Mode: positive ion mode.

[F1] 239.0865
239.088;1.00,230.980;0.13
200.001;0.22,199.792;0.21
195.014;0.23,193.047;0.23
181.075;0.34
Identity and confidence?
Tentative composition C10H16NaO5+. Another ion of the same compound would help confirm this. RT 0.9 min.

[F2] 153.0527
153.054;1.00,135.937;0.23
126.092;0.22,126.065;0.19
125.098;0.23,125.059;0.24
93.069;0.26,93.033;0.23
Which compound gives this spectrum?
Tentative composition C8H9O3+. This scan alone may not settle the call. RT 2.5 min.

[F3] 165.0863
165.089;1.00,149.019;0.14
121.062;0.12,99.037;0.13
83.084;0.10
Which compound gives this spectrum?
Tentative composition C8H14NaO2+. This scan alone may not settle the call. RT 2.6 min.

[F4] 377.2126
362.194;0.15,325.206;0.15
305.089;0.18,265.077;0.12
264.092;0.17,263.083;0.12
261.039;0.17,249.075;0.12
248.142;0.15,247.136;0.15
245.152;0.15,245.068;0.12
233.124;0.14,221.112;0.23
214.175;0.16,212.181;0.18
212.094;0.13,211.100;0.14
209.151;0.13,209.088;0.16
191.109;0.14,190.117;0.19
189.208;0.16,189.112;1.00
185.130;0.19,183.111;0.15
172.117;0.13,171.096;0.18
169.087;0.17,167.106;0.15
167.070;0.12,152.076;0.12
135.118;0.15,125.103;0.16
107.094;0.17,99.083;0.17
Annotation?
Tentative composition C18H33O8+. This scan alone may not settle the call. Much of the strong signal is not assigned to this ion. RT 3.1 min.

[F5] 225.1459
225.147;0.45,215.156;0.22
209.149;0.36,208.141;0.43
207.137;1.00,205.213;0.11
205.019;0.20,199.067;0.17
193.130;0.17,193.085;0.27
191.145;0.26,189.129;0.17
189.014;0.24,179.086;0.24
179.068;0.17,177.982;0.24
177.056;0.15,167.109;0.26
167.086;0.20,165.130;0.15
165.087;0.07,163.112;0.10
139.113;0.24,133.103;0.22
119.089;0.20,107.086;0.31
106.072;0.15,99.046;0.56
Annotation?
Ion formula C13H21O3+; adduct and structure open. This scan alone may not settle the call. Much of the strong signal is not assigned to this ion. RT 3.2 min.

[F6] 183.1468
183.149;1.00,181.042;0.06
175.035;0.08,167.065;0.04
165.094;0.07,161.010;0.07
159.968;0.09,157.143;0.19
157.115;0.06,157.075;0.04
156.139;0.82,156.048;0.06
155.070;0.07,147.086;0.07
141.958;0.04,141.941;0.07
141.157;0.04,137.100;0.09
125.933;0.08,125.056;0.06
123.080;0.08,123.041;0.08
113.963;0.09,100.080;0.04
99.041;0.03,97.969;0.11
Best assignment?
Ion C10H19N2O+, likely [M+H]+ of C10H18N2O; structure open. This scan alone may not settle the call. Estimated probability 0.87. RT 3.2 min.
Peak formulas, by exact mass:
123.080 C8H11O+ (C2H8N2 lost)
156.139 C9H18NO+ (HCN lost)
183.149 precursor

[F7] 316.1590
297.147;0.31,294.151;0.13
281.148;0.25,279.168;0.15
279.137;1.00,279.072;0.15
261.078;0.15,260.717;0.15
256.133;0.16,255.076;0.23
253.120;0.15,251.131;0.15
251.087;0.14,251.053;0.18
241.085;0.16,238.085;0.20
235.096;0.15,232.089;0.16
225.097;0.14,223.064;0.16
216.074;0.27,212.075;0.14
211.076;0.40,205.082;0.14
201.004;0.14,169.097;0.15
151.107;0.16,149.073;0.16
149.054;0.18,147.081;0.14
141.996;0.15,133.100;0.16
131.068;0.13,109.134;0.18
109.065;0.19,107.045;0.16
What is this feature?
Neutral losses: C3H9NO2 to 225.097. No confident formula. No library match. RT 3.5 min.

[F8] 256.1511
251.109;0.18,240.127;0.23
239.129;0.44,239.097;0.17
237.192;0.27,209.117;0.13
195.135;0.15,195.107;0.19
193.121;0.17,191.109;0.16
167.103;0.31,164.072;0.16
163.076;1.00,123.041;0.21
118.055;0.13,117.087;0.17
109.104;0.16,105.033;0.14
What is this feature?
Tentative composition C13H22NO4+. This scan alone may not settle the call. Much of the strong signal is not assigned to this ion. RT 4.1 min.

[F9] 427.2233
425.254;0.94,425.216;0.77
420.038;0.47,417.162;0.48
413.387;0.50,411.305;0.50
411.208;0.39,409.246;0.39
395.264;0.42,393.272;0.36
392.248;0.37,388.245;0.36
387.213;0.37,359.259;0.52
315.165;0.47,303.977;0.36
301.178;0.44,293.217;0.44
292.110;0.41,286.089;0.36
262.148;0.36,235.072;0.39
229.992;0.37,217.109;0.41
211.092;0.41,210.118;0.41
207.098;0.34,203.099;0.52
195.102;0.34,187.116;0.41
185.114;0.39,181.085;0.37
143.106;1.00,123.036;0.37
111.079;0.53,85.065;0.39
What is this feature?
Tentative composition C21H34F2NaO5+. Another ion of the same compound would help confirm this. RT 4.2 min.

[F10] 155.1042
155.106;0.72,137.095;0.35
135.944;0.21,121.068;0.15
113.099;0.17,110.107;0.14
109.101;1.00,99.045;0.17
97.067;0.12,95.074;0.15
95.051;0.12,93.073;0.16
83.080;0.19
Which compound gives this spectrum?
Tentative composition C7H16NaO2+. This scan alone may not settle the call. RT 4.3 min.

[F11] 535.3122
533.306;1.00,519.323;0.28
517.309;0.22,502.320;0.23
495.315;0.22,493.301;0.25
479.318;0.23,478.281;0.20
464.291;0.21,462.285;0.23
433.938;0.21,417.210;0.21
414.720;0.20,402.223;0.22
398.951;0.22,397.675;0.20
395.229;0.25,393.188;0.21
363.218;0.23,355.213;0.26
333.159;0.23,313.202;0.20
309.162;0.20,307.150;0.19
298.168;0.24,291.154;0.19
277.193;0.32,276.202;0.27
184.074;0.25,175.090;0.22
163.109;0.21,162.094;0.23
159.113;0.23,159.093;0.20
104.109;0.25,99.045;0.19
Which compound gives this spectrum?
Neutral losses: C2H2O to 493.301. Small ions: 104.109 C5H14NO+. No confident formula. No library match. RT 4.8 min.

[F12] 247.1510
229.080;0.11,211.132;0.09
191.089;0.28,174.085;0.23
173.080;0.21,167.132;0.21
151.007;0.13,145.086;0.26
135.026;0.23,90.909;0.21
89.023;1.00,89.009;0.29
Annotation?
Ion C12H23O5+, likely [M+H]+ of C12H22O5; structure open. This scan alone may not settle the call. Estimated probability 0.89. RT 4.8 min.
Peak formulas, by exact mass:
89.023 C3H5O3+ (C9H18O2 lost)
145.086 C7H13O3+ (C5H10O2 lost)
173.080 C8H13O4+ (C4H10O lost)
191.089 C8H15O5+ (C4H8 lost)
211.132 C12H19O3+ (2 H2O lost)
Structure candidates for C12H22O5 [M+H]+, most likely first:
dibutyl (s)-malate, CCCCOC(=O)CC(O)C(=O)OCCCC 0.15
butyl 2-(2-butoxy-2-oxoethoxy)acetate, CCCCOC(=O)COCC(=O)OCCCC 0.05
something else 0.80

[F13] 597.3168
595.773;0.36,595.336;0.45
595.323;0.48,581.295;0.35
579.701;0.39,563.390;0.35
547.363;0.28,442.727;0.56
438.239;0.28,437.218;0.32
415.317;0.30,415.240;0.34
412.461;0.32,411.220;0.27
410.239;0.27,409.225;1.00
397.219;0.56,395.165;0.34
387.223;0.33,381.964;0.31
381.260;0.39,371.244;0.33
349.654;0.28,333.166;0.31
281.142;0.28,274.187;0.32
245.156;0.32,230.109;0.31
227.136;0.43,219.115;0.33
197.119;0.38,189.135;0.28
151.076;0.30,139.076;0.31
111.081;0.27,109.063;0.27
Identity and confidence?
Tentative composition C29H50NaO11+. Another ion of the same compound would help confirm this. RT 5.1 min.

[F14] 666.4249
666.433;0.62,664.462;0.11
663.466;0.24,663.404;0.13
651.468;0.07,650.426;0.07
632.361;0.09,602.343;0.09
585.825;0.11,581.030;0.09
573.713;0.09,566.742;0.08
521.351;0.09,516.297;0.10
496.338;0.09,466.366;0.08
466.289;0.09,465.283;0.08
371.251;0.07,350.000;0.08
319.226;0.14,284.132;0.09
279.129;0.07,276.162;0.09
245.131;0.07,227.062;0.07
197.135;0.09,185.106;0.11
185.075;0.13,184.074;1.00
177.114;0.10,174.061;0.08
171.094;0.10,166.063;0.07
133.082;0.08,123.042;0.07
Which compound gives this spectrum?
Tentatively the lipid PC 25:1;O2 (C33H64NO10P, [M+H]+). This scan alone may not settle the call. Estimated probability 0.66. RT 6.4 min.
Peak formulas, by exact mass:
166.063 C5H13NO3P+
276.162 C16H22NO3+
319.226 C20H31O3+
466.289 C22H45NO7P+
496.338 C24H51NO7P+ (C9H14O3 lost)
516.297 C22H47NO10P+ (C11H18 lost)
521.351 C30H49O7+ (C3H16NO3P lost)
666.433 precursor

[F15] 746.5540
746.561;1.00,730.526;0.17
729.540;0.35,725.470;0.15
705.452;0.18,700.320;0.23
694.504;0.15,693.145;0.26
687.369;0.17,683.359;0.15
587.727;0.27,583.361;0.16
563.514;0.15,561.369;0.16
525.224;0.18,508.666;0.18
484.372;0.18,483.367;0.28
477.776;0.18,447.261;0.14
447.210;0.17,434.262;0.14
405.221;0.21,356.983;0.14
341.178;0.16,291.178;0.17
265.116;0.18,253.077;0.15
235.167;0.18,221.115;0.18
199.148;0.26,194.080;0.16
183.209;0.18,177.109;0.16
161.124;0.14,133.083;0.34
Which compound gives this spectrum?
Tentative composition C37H80NO13+. This scan alone may not settle the call. Much of the strong signal is not assigned to this ion. RT 6.6 min.

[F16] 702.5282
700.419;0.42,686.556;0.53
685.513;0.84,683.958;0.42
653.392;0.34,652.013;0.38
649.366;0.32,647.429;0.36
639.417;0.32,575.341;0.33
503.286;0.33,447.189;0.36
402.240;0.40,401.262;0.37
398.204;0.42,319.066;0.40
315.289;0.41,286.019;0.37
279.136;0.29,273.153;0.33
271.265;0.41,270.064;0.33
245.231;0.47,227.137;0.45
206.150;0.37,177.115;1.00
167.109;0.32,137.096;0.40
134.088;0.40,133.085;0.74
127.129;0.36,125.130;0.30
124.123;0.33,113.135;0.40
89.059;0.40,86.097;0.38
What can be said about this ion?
Tentative composition C35H76NO12+. This scan alone may not settle the call. RT 6.7 min.

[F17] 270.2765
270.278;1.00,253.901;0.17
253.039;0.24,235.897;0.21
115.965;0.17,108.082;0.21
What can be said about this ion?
Tentative composition C17H36NO+. This scan alone may not settle the call. RT 7.6 min.

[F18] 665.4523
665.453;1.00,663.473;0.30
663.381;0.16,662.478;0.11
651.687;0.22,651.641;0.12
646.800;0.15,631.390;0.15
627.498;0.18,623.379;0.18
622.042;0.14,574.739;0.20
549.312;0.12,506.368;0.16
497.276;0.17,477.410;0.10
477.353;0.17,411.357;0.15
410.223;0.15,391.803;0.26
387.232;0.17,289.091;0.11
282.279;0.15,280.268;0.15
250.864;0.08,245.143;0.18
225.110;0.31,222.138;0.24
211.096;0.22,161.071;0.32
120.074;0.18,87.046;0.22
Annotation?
Tentative composition C36H66NaO9+. Another ion of the same compound would help confirm this. Much of the strong signal is not assigned to this ion. RT 8.3 min.

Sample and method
Instrument: maXis
Run type: blank
Method: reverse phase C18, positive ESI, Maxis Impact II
Title: Lululemon clothes study
Keywords: clothes, beauty
